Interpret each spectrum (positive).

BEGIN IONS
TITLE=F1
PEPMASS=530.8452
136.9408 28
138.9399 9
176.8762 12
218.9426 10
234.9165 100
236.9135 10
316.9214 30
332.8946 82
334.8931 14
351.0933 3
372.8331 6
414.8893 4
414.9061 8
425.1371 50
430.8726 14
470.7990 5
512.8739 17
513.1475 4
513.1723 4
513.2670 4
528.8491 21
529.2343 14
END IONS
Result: Likely inorganic or metal-containing ion. Estimated probability 0.80. Retention 27 s.

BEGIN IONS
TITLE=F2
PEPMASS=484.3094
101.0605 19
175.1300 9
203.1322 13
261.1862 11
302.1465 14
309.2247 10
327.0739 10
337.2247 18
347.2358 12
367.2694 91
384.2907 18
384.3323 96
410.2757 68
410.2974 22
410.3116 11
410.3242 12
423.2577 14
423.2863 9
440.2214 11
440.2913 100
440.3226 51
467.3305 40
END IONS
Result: Fragments with one fitting formula: 101.0605 C5H9O2+. No formula scored well. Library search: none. Retention 7 s.

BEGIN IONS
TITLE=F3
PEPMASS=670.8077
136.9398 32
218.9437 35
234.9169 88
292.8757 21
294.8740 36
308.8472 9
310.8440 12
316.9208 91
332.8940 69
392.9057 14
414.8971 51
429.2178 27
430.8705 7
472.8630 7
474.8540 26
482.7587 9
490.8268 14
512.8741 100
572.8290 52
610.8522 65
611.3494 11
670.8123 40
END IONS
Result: Likely inorganic or metal-containing ion. A better scan would help confirm this. Estimated probability 0.78. Retention 25 s.

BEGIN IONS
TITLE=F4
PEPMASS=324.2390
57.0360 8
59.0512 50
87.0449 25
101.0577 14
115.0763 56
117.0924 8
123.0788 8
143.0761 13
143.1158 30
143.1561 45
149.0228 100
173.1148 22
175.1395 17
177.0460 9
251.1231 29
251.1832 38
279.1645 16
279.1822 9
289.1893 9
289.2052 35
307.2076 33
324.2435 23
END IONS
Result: Fragments with one fitting formula: 115.0763 C6H11O2+, 87.0449 C4H7O2+. No formula scored well. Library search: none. Retention 5 s.

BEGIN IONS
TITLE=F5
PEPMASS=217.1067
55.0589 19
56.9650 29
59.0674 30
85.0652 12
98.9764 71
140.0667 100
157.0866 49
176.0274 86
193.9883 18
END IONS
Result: Neutral losses: C2H4O2 to 157.0866, C5H8O4 to 85.0652. No formula scored well. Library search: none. Retention 8 s.

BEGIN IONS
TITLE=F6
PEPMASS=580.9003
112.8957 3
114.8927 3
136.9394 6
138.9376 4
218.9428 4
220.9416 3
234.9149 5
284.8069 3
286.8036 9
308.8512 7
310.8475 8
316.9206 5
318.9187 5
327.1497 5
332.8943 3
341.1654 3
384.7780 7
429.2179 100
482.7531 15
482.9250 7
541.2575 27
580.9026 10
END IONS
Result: Likely inorganic or metal-containing ion. A better scan would help confirm this. Estimated probability 0.78. Retention 24 s.

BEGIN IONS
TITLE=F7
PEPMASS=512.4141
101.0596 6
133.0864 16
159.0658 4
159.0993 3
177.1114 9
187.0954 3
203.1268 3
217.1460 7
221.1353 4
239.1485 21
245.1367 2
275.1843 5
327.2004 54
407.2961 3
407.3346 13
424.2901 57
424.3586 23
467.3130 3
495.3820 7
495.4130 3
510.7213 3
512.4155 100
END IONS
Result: Best ion formula, uncertain: C26H58NO8+. Estimated probability 0.74. Retention 15 s.
Annotated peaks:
101.0596 C5H9O2+
133.0864 C6H13O3+
159.0658 C7H11O4+
177.1114 C8H17O4+
187.0954 C9H15O4+
203.1268 C10H19O4+
239.1485 C10H23O6+
245.1367 C12H21O5+
275.1843 C14H27O5+
327.2004 C14H31O8+
407.3346 C22H47O6+
512.4155 C26H58NO8+ precursor

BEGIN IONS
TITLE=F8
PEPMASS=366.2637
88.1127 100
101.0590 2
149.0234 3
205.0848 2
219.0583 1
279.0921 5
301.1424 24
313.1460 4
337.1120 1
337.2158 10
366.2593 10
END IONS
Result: Fragments with one fitting formula: 88.1127 C5H14N+. Ranked ion formulas (unconfirmed): C21H36NO4+, score 0.47. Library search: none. Retention 9 s.

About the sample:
Sample: run type: pooled QC; method: QTOF positive mode
Dataset: Metabolomics Workbench ST000681 - GNPS - Retinal tissue knockout to study efflux of cholesterol (AGCA1/G1 double KO - TY and LysM cre)
Tags: Metabolomics Workbench, ST000681, MS analysis
